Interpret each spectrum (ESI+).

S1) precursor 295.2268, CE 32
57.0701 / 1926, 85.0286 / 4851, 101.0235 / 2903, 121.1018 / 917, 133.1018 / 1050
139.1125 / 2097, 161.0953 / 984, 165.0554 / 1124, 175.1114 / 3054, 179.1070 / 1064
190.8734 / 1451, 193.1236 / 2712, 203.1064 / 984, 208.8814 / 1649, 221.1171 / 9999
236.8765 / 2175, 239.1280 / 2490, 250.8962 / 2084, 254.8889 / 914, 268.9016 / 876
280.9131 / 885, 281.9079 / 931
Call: Ion formula probably C18H31O3+. This scan alone may not settle the call. Some main peaks are unassigned, so the spectrum may be mixed. The spectrum may be mixed. RT 12.8 min.

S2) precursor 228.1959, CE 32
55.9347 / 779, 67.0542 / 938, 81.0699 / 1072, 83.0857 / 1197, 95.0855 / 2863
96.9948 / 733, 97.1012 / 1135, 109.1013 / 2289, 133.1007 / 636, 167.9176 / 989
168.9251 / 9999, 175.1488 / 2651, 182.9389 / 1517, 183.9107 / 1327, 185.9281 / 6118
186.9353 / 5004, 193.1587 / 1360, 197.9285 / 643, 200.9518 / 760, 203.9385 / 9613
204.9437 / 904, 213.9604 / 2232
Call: Ion formula probably C13H26NO2+. The call may need more than this one scan. Some main peaks are unassigned, so the spectrum may be mixed. The spectrum may be mixed. RT 12.9 min.

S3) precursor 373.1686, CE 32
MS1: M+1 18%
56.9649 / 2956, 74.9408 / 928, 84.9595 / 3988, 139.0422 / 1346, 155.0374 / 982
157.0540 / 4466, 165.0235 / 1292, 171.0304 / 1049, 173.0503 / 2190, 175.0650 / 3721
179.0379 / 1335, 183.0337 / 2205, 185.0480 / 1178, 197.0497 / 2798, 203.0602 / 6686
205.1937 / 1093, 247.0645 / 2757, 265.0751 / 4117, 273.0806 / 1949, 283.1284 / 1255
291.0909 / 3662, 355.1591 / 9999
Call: Precursor loses H2O to 355.1591. Ranked ion formulas (unconfirmed): C19H25N4O2S+ 0.36. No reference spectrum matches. RT 12.9 min.

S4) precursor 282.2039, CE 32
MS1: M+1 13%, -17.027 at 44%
84.9594 / 688, 250.1780 / 9999 = C13H25NNaO2+, 250.2375 / 494, 253.8793 / 609, 264.1810 / 416
282.2032 / 9037 = C14H29NNaO3+ precursor
Call: Tentatively N,N-bis(2-hydroxyethyl)decanamide, CCCCCCCCCC(=O)N(CCO)CCO (C14H29NO3, [M+Na]+). Likely class: Fatty Acyls. This ion alone may not settle the call. RT 12.8 min.

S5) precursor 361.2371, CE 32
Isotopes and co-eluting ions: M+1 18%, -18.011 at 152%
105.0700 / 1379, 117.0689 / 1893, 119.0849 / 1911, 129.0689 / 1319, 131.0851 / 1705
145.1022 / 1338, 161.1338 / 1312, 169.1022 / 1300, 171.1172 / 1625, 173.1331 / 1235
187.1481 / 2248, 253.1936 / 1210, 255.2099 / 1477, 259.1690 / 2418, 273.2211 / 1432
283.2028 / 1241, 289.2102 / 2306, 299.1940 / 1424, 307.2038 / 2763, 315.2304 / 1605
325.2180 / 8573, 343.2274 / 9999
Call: Precursor loses H2O to 343.2274. Small ions: 173.1331 C13H17+, 171.1172 C13H15+, 131.0851 C10H11+, 105.0700 C8H9+. No formula scored well. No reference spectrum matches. RT 12.8 min.

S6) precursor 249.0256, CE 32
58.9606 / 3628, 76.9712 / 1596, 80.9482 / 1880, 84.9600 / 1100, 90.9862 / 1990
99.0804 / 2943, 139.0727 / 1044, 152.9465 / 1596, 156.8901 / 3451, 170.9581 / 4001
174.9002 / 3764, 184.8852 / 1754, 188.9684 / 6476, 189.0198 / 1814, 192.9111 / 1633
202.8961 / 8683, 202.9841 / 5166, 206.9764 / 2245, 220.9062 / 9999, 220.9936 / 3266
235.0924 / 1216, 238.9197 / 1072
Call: Likely inorganic or metal-containing ion. The spectrum may be mixed. RT 12.8 min.

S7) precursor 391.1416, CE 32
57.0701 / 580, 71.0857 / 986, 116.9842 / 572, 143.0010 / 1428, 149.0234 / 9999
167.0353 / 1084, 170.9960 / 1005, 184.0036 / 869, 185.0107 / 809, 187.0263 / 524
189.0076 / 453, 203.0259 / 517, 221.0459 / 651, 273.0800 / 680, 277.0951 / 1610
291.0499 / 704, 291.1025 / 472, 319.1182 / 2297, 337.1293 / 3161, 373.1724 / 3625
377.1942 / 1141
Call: Small ions: 71.0857 C5H11+, 57.0701 C4H9+. No formula scored well. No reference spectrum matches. The spectrum may be mixed. RT 12.9 min.

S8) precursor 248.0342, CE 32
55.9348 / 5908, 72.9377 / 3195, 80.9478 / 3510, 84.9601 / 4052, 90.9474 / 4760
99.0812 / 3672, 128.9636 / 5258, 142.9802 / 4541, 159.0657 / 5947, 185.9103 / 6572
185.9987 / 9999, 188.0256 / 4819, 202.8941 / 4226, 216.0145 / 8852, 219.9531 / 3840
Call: Likely inorganic or metal-containing ion. The spectrum may be mixed. RT 12.8 min.

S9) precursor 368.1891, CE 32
80.9478 / 2646, 132.0121 / 3684 = C4H6NO2S+, 187.1488 / 3032 = C14H19+, 283.1781 / 2817 = C15H25NO4+•, 308.1684 / 2697 = C17H26NO2S+
368.1877 / 9999 = C19H30NO4S+ precursor
Call: Ion formula probably C19H30NO4S+. RT 12.9 min.
Ranked candidates for C19H29NO4S [M+H]+: CCCCCC1C(C(=O)OC)C(C)CN1S(=O)(=O)c1ccc(C)cc1 (0.28) | not listed (0.72)

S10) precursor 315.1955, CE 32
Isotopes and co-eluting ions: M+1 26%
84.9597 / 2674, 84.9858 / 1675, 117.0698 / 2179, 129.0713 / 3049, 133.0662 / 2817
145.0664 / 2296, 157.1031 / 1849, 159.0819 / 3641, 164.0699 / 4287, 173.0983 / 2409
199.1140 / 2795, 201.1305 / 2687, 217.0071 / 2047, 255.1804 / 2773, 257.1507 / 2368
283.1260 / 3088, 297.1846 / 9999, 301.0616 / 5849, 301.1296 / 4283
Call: Precursor loses H2O to 297.1846. Small ions: 117.0698 C9H9+. No formula scored well. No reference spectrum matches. RT 12.9 min.

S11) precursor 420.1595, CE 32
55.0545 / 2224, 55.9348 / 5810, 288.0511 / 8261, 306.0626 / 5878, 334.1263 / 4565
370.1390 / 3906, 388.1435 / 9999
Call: Likely iron adduct ion: FeC18H35NO4Cl+. This scan alone may not settle the call. RT 12.9 min.

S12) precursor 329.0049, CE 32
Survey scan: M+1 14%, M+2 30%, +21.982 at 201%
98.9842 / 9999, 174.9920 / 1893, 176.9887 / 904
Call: Ion formula probably C9H19Cl3O4P+. What was isolated is the M+2 isotope of that ion. RT 12.8 min.

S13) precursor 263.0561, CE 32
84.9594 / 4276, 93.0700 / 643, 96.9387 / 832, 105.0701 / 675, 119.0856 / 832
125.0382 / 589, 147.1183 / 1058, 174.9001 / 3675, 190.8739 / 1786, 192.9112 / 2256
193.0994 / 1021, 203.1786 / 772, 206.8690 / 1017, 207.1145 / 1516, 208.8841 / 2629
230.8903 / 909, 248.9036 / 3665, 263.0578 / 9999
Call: Likely inorganic or metal-containing ion. RT 12.8 min.

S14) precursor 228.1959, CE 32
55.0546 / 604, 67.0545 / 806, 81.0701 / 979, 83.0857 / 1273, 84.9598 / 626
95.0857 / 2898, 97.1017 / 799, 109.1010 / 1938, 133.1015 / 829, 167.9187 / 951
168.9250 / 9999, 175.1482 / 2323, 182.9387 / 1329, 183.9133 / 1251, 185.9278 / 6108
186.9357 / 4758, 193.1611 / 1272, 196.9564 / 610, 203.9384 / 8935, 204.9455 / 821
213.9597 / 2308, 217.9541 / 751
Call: Ion formula probably C13H26NO2+. The call may need more than this one scan. Some main peaks are unassigned, so the spectrum may be mixed. The spectrum may be mixed. RT 12.8 min.

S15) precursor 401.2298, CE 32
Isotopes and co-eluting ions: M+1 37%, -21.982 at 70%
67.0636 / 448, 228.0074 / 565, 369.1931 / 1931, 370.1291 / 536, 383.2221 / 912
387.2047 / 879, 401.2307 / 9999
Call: Ion formula probably C22H34NaO5+. This scan alone may not settle the call. RT 12.8 min.

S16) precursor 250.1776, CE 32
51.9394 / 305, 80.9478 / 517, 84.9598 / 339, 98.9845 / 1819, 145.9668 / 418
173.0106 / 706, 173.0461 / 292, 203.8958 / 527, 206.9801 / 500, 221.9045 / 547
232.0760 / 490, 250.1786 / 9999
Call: Ion formula C13H25NNaO2+; adduct and structure open. This ion alone may not settle the call. The spectrum may be mixed. RT 12.8 min.

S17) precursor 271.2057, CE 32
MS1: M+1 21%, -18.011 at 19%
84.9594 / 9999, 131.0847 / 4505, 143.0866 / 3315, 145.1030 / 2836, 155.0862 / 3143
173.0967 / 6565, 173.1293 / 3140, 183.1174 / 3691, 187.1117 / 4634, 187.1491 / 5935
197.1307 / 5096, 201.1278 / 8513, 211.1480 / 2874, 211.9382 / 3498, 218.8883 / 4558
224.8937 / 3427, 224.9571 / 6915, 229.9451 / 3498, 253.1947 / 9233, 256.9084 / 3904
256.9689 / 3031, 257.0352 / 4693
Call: Precursor loses H2O to 253.1947. Small ions: 155.0862 C12H11+. No formula scored well. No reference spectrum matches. RT 12.8 min.

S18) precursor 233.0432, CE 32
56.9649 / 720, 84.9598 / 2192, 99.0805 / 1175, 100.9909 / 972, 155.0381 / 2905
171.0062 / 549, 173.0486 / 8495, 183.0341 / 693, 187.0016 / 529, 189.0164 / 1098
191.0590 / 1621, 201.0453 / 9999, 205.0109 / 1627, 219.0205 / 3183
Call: No formula scored well. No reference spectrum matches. The spectrum may be mixed. RT 12.8 min.

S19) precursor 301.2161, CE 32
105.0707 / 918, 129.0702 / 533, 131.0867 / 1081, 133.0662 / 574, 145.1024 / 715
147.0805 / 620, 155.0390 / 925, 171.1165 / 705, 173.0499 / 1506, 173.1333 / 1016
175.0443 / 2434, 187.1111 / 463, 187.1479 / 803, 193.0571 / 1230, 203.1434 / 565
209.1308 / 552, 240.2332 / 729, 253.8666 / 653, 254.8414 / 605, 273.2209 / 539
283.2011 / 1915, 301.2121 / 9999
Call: Small ions: 171.1165 C13H15+, 129.0702 C10H9+. No formula scored well. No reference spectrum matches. The spectrum may be mixed. RT 12.8 min.

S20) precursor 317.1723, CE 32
105.0699 / 1152 = C8H9+, 131.0857 / 1135 = C10H11+, 133.0650 / 2484 = C9H9O+, 145.0648 / 1568 = C10H9O+, 147.0806 / 1133 = C10H11O+
155.0853 / 1236 = C12H11+, 157.1019 / 1108 = C12H13+, 159.0808 / 2981 = C11H11O+, 169.1011 / 1484 = C13H13+, 173.0969 / 1579 = C12H13O+
183.1176 / 1509 = C14H15+, 185.0966 / 2215, 199.1120 / 1391 = C14H15O+, 203.1441 / 1335 = C14H19O+, 211.1120 / 1117 = C15H15O+
215.1440 / 5390 = C15H19O+, 253.1989 / 1095, 255.1738 / 1822, 257.1913 / 1568, 271.2068 / 1815
281.1896 / 4206, 299.2006 / 9999
Call: Ion formula probably C17H26NaO4+. This scan alone may not settle the call. The spectrum may be mixed. RT 12.8 min.

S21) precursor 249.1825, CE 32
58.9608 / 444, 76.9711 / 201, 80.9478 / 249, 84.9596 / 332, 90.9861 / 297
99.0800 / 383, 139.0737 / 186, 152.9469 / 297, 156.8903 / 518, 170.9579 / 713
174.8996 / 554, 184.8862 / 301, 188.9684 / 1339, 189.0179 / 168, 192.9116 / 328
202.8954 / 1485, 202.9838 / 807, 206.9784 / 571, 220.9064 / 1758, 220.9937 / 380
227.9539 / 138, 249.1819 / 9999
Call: Likely inorganic or metal-containing ion. The spectrum may be mixed. RT 12.9 min.

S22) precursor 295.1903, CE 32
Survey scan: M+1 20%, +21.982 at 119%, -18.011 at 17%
57.0702 / 1976 = C4H9+, 83.0858 / 1188 = C6H11+, 85.0285 / 4694 = C4H5O2+, 101.0232 / 2751 = C4H5O3+, 133.1018 / 907 = C10H13+
139.1122 / 2041 = C9H15O+, 175.1119 / 2632 = C12H15O+, 190.8739 / 1168, 193.1219 / 2759 = C12H17O2+, 195.1755 / 921 = C13H23O+
203.1079 / 1326, 208.8839 / 2793, 221.1174 / 9999 = C13H17O3+, 226.8946 / 1238, 236.8772 / 2617
239.1274 / 2942 = C13H19O4+, 250.8931 / 3042, 254.8913 / 1181, 266.8259 / 1011, 268.9014 / 1741
277.2225 / 1660, 295.1896 / 4736 = C17H27O4+ precursor
Call: Likely formula C17H26O4 ([M+H]+, ion C17H27O4+). RT 12.8 min.

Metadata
MS platform: Thermo Q Exactive HF-X Orbitrap
Preparation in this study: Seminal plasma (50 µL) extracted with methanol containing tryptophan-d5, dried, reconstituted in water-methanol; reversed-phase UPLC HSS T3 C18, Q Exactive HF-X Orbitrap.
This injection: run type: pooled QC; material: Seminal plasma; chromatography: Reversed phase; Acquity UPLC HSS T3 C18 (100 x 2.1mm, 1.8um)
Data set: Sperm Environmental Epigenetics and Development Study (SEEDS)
